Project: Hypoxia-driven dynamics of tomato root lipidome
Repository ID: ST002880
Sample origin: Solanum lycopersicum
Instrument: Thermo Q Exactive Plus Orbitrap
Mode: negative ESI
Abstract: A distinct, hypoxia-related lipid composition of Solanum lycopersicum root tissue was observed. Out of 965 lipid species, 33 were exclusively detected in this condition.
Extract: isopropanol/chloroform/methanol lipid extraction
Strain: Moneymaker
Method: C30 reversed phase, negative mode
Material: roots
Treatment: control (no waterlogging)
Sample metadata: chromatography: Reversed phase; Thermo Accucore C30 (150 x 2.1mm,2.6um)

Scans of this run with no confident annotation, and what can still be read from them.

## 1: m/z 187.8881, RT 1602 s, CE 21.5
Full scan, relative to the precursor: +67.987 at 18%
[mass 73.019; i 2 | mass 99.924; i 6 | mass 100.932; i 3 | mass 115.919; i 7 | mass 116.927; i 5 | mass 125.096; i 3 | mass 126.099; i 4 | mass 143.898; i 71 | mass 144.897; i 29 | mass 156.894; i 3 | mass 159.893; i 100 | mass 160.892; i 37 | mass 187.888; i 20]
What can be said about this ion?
Likely inorganic or metal-containing ion. (p = 0.80)

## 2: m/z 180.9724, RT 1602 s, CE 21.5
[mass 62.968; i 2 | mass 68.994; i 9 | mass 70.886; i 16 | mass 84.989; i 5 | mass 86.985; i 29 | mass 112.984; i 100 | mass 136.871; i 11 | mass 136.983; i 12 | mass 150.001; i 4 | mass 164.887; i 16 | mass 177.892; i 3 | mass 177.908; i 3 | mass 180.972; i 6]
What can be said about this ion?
Likely inorganic or metal-containing ion. (p = 0.80) The spectrum may be mixed.

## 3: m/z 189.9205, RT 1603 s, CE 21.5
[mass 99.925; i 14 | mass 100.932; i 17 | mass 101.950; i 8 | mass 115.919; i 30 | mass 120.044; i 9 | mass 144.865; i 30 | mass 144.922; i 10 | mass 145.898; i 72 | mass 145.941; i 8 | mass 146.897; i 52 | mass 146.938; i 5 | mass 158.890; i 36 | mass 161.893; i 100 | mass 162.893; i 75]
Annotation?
Likely inorganic or metal-containing ion. (p = 0.80) The spectrum may be mixed.

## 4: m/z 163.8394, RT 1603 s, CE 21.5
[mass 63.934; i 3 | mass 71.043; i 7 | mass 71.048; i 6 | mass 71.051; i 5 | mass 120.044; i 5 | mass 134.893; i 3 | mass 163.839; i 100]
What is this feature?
Likely inorganic or metal-containing ion. This scan alone may not settle the call. (p = 0.78)

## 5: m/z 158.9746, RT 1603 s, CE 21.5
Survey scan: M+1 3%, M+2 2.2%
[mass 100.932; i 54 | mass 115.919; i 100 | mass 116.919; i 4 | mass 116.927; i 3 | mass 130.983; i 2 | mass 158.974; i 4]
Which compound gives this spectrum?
Likely inorganic or metal-containing ion. (p = 0.80)

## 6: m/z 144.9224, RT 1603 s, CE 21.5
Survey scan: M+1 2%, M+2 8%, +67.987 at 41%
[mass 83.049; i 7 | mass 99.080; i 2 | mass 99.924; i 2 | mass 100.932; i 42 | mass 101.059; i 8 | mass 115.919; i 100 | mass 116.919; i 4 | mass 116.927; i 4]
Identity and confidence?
Likely inorganic or metal-containing ion. (p = 0.80)

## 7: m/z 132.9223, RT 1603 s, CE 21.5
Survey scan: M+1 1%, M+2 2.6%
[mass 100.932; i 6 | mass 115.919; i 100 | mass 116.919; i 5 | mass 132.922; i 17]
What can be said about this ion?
Likely inorganic or metal-containing ion. This scan alone may not settle the call. (p = 0.78)

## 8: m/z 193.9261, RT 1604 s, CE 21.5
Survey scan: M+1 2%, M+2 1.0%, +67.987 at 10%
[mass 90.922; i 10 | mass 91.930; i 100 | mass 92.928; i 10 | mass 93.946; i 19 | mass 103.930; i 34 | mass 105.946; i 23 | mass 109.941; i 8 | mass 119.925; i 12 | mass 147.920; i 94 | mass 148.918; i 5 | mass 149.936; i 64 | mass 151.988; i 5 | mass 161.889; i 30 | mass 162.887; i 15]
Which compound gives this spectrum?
Likely inorganic or metal-containing ion. (p = 0.80)

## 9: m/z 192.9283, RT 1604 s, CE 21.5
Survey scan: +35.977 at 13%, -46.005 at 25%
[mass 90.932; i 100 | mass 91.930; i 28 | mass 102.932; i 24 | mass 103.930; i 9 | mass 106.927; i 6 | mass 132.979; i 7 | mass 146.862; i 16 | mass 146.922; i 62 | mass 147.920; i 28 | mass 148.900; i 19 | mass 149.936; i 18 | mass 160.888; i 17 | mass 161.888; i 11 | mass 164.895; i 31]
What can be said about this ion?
Likely inorganic or metal-containing ion. (p = 0.80)

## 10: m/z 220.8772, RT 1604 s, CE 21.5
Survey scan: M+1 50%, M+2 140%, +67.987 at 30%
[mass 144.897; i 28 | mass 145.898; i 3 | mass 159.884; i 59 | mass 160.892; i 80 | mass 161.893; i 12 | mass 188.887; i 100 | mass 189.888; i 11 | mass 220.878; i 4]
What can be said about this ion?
Likely inorganic or metal-containing ion. (p = 0.80)

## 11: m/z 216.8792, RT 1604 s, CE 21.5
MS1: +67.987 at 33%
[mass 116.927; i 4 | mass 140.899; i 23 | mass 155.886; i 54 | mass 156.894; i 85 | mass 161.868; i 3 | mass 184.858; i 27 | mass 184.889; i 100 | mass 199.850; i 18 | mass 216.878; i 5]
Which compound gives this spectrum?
Likely inorganic or metal-containing ion. (p = 0.80)

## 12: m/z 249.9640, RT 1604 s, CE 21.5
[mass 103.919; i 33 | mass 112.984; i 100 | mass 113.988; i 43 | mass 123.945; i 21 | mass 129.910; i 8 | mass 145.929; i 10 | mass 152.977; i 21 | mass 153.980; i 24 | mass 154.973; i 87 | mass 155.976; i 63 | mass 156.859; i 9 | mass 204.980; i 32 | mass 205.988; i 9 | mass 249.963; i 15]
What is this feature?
Likely inorganic or metal-containing ion. (p = 0.80) The spectrum may be mixed.

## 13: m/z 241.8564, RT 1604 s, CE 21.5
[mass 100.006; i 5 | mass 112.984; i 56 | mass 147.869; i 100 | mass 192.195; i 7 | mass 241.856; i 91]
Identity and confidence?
Likely inorganic or metal-containing ion. (p = 0.65)

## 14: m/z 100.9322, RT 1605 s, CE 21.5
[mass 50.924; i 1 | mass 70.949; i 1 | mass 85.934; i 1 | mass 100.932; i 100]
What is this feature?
Likely inorganic or metal-containing ion. This scan alone may not settle the call. (p = 0.78)

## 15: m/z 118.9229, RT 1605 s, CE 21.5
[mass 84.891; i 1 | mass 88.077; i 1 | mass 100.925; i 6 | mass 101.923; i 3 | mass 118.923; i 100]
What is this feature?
Likely inorganic or metal-containing ion. (p = 0.65) The spectrum may be mixed.

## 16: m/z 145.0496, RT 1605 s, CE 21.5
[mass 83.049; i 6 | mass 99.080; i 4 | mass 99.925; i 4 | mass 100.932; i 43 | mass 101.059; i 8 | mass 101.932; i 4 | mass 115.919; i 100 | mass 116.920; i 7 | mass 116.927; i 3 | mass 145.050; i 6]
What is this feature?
Likely inorganic or metal-containing ion. (p = 0.80) The spectrum may be mixed.

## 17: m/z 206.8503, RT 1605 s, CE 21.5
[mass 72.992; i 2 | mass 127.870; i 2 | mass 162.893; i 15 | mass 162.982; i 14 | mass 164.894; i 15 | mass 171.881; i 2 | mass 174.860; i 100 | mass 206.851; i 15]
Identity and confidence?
Likely inorganic or metal-containing ion. (p = 0.80) The spectrum may be mixed.

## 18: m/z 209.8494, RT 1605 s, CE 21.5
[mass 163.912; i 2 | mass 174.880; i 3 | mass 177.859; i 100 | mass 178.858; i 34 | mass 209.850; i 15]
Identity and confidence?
Likely inorganic or metal-containing ion. (p = 0.80)

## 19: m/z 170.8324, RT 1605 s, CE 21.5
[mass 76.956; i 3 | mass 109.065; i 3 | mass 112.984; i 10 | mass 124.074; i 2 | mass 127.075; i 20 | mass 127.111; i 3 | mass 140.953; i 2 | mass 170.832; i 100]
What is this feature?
Likely inorganic or metal-containing ion. This scan alone may not settle the call. (p = 0.78)

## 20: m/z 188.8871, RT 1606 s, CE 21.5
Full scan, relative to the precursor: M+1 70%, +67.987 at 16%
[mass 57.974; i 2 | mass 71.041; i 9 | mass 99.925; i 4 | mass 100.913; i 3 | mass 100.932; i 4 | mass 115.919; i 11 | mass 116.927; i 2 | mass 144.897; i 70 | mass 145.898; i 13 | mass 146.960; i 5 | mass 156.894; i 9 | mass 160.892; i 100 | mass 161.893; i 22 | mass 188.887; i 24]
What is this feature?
Likely inorganic or metal-containing ion. (p = 0.80)

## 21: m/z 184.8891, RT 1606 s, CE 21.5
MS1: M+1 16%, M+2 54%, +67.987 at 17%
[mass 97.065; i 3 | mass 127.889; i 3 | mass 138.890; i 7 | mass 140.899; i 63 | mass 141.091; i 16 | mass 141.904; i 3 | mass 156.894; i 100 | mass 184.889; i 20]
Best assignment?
Mass differences fit CO to 156.894, CO2 to 140.899.

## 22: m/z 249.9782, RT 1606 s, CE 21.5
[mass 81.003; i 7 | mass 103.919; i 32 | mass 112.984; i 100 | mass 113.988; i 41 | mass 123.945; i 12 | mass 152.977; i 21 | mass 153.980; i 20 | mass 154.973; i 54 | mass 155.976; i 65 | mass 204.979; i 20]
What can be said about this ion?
Likely inorganic or metal-containing ion. (p = 0.80) The spectrum may be mixed.

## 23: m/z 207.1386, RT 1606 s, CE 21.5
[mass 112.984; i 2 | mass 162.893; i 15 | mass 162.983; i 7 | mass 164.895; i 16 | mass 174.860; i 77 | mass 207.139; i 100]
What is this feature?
Likely inorganic or metal-containing ion. (p = 0.80) The spectrum may be mixed.

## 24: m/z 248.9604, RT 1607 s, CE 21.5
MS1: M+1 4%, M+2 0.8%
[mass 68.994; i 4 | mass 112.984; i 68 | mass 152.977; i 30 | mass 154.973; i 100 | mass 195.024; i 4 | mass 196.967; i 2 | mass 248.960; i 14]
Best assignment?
Likely inorganic or metal-containing ion. (p = 0.80)

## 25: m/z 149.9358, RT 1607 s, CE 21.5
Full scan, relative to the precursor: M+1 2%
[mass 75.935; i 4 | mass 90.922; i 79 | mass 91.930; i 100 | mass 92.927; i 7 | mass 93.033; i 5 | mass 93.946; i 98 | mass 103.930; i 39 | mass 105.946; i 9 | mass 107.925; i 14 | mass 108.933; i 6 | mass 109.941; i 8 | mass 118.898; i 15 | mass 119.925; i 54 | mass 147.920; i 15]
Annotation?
Likely inorganic or metal-containing ion. (p = 0.80)

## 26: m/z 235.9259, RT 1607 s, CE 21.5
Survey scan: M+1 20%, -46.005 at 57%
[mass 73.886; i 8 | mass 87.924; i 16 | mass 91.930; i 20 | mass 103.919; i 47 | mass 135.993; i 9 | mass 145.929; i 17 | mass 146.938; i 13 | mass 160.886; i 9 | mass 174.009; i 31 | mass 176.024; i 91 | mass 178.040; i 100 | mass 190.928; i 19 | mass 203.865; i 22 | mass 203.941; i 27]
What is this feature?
Likely inorganic or metal-containing ion. (p = 0.80)

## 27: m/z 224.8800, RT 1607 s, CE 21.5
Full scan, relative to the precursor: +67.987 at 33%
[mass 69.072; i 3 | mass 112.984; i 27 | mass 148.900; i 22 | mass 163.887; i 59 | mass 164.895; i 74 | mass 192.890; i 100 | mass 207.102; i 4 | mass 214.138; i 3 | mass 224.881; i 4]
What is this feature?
Likely inorganic or metal-containing ion. (p = 0.80)

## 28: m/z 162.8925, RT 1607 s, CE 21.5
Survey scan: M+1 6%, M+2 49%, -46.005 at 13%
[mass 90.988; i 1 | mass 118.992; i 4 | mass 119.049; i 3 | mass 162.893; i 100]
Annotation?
Likely inorganic or metal-containing ion. This scan alone may not settle the call. (p = 0.78)

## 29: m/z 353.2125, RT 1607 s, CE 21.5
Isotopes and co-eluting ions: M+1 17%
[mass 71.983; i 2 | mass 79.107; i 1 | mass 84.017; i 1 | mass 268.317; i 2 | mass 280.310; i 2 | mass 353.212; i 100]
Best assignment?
Best ion formula, uncertain: C23H29O3-. This scan alone may not settle the call.
